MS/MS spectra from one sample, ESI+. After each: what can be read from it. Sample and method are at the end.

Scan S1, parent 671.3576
655.3312 222 <C32H53N2O8P2+ (loss of CH4)>
654.3312 1000 <C33H54NO8P2+ (loss of NH3)>
599.2689 75 <C28H45N2O8P2+ (loss of C5H12)>
598.2628 116
542.2026 79
369.1831 315
313.1182 84
230.0931 75
227.0472 119
181.0266 541
174.0322 112 <C6H9NO3P+>
172.0070 55
119.0856 52 <C9H11+>
104.1074 136 <C5H14NO+>
89.0604 121
83.0498 305 <C5H7O+>
73.0290 243 <C3H5O2+>
59.0614 383 <C2H7N2+>
57.0708 69 <C4H9+>
Interpretation: Tentative composition C33H57N2O8P2+. This ion alone may not settle the call. Estimated probability 0.59. It comes off at 4.1 min.

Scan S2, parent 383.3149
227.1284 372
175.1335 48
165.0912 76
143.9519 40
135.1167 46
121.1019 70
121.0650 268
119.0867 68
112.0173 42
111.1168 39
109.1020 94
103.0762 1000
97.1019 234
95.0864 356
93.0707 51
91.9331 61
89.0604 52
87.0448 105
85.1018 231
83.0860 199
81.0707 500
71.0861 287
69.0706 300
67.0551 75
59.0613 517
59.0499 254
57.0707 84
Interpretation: By mass alone: 121.1019 C9H13+, 119.0867 C9H11+, 109.1020 C8H13+, 97.1019 C7H13+, 95.0864 C7H11+, 93.0707 C7H9+, 89.0604 C4H9O2+, 87.0448 C4H7O2+, 85.1018 C6H13+, 83.0860 C6H11+, 81.0707 C6H9+, 71.0861 C5H11+, 69.0706 C5H9+, 67.0551 C5H7+, 59.0613 C2H7N2+, 59.0499 C3H7O+, 57.0707 C4H9+. No formula scored well. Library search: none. It comes off at 4.1 min.

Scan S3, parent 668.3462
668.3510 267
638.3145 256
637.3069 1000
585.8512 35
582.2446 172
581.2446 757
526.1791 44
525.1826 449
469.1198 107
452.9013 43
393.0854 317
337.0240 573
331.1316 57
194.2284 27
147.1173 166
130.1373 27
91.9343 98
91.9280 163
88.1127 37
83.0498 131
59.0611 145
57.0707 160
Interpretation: Neutral losses: CH5N to 637.3069. By mass alone: 147.1173 C11H15+, 59.0611 C2H7N2+, 57.0707 C4H9+. No formula scored well. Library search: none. It comes off at 4.1 min.

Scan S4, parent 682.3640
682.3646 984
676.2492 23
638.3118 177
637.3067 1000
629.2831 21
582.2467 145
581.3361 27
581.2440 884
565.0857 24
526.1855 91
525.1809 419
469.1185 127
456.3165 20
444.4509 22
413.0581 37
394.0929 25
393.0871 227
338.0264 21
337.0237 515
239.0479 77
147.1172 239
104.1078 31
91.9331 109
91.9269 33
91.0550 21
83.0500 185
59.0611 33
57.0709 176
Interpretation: Neutral losses: C2H7N to 637.3067. By mass alone: 147.1172 C11H15+, 57.0709 C4H9+. No formula scored well. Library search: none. It comes off at 4.1 min.

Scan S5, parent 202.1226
202.1230 1000 <C13H16NO+ (precursor)>
175.0951 28
174.0917 356 <C11H12NO+ (loss of C2H4)>
173.0836 12
145.0887 8
102.0921 7
Interpretation: Tentatively 6-ethoxy-2,4-dimethylquinoline, CCOc1ccc2nc(C)cc(C)c2c1 (C13H15NO, [M+H]+). Estimated probability 0.67. It comes off at 4.0 min.
Ranked candidates for C13H15NO [M+H]+: 6-ethoxy-2,4-dimethylquinoline, CCOc1ccc2nc(C)cc(C)c2c1 (67%) | none of these (33%)

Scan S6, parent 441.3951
311.2596 55 <C19H35O3+ (loss of C8H18O)>
282.9171 35
241.1806 47 <C14H25O3+>
148.0674 34
147.0661 265 <C6H11O4+>
129.0551 368 <C6H9O3+>
111.0445 410 <C6H7O2+>
102.1288 32
101.0602 240 <C5H9O2+>
91.9292 36
89.0603 33
88.1128 417
85.1018 194 <C6H13+>
81.0706 39
71.0865 404 <C5H11+>
59.0613 1000
58.9029 34
57.0708 415 <C4H9+>
55.0551 45 <C4H7+>
54.0066 29
Interpretation: C27H53O4+; most likely C27H52O4 as [M+H]+. No structure assigned. Estimated probability 0.90. It comes off at 4.1 min.
Ranked candidates for C27H52O4 [M+H]+: CCCCCCCCCCCCCOC(=O)CCCCC(=O)OCCCCCCCC (in silico) (14%) | none of these (86%)

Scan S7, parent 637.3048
637.3065 1000 <C33H51O8P2+ (precursor)>
582.2476 200
581.2440 972 <C29H43O8P2+ (loss of C4H8)>
526.1848 117
525.1817 592 <C25H35O8P2+ (loss of C8H16)>
469.1181 182 <C21H27O8P2+ (loss of C12H24)>
413.0541 29
394.0904 44
393.0870 409 <C15H23O8P2+>
338.0276 55
337.0241 836
295.1107 38
239.0470 112
227.0471 67 <C10H12O4P+>
175.0162 60 <C6H8O4P+>
169.0766 37
163.0161 51 <C5H8O4P+>
161.1334 27
159.0804 43 <C11H11O+>
151.0161 58 <C4H8O4P+>
147.1171 348 <C11H15+>
141.0701 80 <C11H9+>
104.1075 47
91.9291 35
91.0549 70 <C7H7+>
83.0499 423 <C5H7O+>
59.0613 45
57.0708 294 <C4H9+>
Interpretation: Tentative composition C33H51O8P2+. Estimated probability 0.66. It comes off at 4.1 min.

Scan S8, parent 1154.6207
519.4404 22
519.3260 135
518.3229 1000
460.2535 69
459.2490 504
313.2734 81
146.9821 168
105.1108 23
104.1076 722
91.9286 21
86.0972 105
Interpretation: By mass alone: 104.1076 C5H14NO+, 86.0972 C5H12N+. Often a marker: 104.1076 (choline); isomers are possible. No formula scored well. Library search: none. It comes off at 4.1 min.

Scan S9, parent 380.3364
363.3107 62 <C20H43O5+ (loss of NH3)>
277.2169 24
196.1267 52
195.1232 1000 <C8H19O5+ (loss of C12H27N)>
177.1124 22
151.0969 63 <C6H15O4+>
133.0864 311
121.1016 21
107.0708 70 <C4H11O3+>
102.1282 47
95.0861 71 <C7H11+>
91.9344 40
91.9282 72
89.0604 810
88.1125 46
81.0705 25
Interpretation: [M+NH4]+ of C20H42O5; a weak lead is 3,6,9,12-Tetraoxatetracosan-1-ol, CCCCCCCCCCCCOCCOCCOCCOCCO or something close to it. Estimated probability 0.68. It comes off at 4.0 min.
Ranked candidates for C20H42O5 [M+NH4]+: 3,6,9,12-Tetraoxatetracosan-1-ol, CCCCCCCCCCCCOCCOCCOCCOCCO (68%) | 2-[2-[2-(2-dodecan-2-yloxyethoxy)ethoxy]ethoxy]ethanol, CCCCCCCCCCC(C)OCCOCCOCCOCCO (9%) | 2-[2-[2-(2-dodecan-3-yloxyethoxy)ethoxy]ethoxy]ethanol, CCCCCCCCCC(CC)OCCOCCOCCOCCO (6%) | none of these (17%)

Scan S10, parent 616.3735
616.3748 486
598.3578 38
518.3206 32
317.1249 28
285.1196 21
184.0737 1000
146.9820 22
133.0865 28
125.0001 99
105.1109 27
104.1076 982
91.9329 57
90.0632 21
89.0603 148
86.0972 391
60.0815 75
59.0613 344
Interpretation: By mass alone: 104.1076 C5H14NO+, 89.0603 C4H9O2+, 86.0972 C5H12N+, 60.0815 C3H10N+, 59.0613 C2H7N2+. Often a marker: 104.1076 (choline); isomers are possible. No formula scored well. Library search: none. It comes off at 4.0 min.

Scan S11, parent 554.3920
497.3439 132
496.3410 707 <C24H51NO7P+ (loss of C2H6N2)>
478.3309 78 <C24H49NO6P+ (loss of C2H8N2O)>
185.0776 31
184.0738 1000
125.0003 75 <C2H6O4P+>
104.1076 747 <C5H14NO+>
86.0972 215 <C5H12N+>
60.0817 51 <C3H10N+>
Interpretation: C26H57N3O7P+; most likely C26H53N2O7P as [M+NH4]+. No structure assigned. Estimated probability 0.72. It comes off at 4.0 min.

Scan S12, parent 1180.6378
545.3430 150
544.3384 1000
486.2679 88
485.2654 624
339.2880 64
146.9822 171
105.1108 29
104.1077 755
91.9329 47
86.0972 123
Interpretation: By mass alone: 104.1077 C5H14NO+, 86.0972 C5H12N+. Often a marker: 104.1077 (choline); isomers are possible. No formula scored well. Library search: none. It comes off at 4.1 min.

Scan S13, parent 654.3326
654.3350 49 <C33H54NO8P2+ (precursor)>
638.3094 269
637.3062 1000 <C33H51O8P2+ (loss of NH3)>
582.2474 154
581.2437 798 <C29H43O8P2+ (loss of C4H11N)>
526.1833 79
525.1814 428 <C25H35O8P2+ (loss of C8H19N)>
518.3220 31
469.1185 90 <C21H27O8P2+ (loss of C12H27N)>
394.0908 26
393.0867 238 <C15H23O8P2+>
369.1822 21
338.0268 37
337.0240 524
295.1081 21
239.0471 95
227.0476 46 <C10H12O4P+>
181.0263 46 <C5H10O5P+>
175.0159 39
163.0159 26
159.0808 23
151.0160 23
147.1171 226 <C11H15+>
141.0700 42 <C11H9+>
104.1076 47
91.0549 29
83.0498 204 <C5H7O+>
57.0702 156 <C4H9+>
Interpretation: Tentative composition C33H54NO8P2+. Estimated probability 0.79. It comes off at 4.1 min.
Ranked candidates for C33H50O8P2 [M+NH4]+: CC(C)(C)c1ccc(OP2(=O)OCC3(CO2)COP(=O)(Oc2ccc(C(C)(C)C)cc2C(C)(C)C)OC3)c(C(C)(C)C)c1 (51%) | none of these (49%)

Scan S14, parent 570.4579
570.4577 209 <C29H64NO9+ (precursor)>
553.4384 224
511.2800 41
476.6884 38
371.2272 179 <C16H35O9+ (loss of C13H29N)>
369.7899 32
315.1272 140
294.0081 29
292.1292 31
221.1389 30
184.0729 129 <C9H12O4+•>
177.1122 63 <C8H17O4+>
146.9821 118
133.0863 418 <C6H13O3+>
104.1073 211
102.9687 29
95.0863 30
91.9326 30
89.0605 706 <C4H9O2+>
88.1128 210
86.0970 57
85.1018 119 <C6H13+>
71.0863 153 <C5H11+>
69.0706 43 <C5H9+>
67.0549 26
59.0613 1000
57.0708 59 <C4H9+>
Interpretation: Tentative composition C29H64NO9+. Estimated probability 0.61. It comes off at 4.0 min.

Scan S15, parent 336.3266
336.3277 726 <C22H42NO+ (precursor)>
319.3007 762 <C22H39O+ (loss of NH3)>
301.2899 316 <C22H37+ (loss of H2O + NH3)>
151.0970 1000
135.1171 85 <C10H15+>
133.1020 88 <C10H13+>
133.0858 82
123.1173 119 <C9H15+>
121.1017 137 <C9H13+>
114.0917 89 <C6H12NO+>
111.1173 114 <C8H15+>
111.0808 87 <C7H11O+>
109.1017 528 <C8H13+>
107.0861 133 <C8H11+>
103.0760 471
97.1017 418 <C7H13+>
95.0862 703 <C7H11+>
93.0705 105 <C7H9+>
91.9308 373
89.0604 741
83.0864 601 <C6H11+>
81.0707 742 <C6H9+>
71.0863 214 <C5H11+>
69.0707 532 <C5H9+>
67.0549 382 <C5H7+>
59.0613 537
57.0708 139 <C4H9+>
55.0551 258 <C4H7+>
Interpretation: Tentative composition C22H42NO+. Estimated probability 0.52. It comes off at 4.1 min.

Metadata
Organism: Homo sapiens
Mass spectrometer: Q-Exactive
Preparation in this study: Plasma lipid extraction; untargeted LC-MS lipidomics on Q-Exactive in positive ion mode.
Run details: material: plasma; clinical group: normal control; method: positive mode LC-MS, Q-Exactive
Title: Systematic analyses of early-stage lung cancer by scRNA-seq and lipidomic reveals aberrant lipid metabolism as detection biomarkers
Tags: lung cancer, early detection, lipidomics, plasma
